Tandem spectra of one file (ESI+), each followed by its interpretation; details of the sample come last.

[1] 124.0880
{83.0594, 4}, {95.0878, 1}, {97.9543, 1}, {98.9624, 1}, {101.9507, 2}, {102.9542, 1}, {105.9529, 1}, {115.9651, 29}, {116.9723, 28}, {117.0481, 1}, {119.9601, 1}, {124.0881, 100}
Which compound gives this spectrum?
Tentative composition C6H10N3+. Retention time: 13.1 min.

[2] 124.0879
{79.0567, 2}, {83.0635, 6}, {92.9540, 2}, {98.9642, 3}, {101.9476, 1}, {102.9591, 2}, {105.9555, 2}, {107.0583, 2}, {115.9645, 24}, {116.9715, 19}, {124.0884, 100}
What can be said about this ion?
Tentative composition C6H10N3+. Retention time: 13.1 min.

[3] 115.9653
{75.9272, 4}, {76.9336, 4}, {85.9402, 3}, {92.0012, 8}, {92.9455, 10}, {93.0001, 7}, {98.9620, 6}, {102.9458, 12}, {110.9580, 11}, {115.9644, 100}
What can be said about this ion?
Likely inorganic or metal-containing ion. (p = 0.80). Retention time: 13.1 min.

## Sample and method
Species: Mus musculus
Instrument: maXis 4G
Dose: 10x dilution
Extract: methanol
Material: portal vein blood plasma
Setting: specific-pathogen-free
Project: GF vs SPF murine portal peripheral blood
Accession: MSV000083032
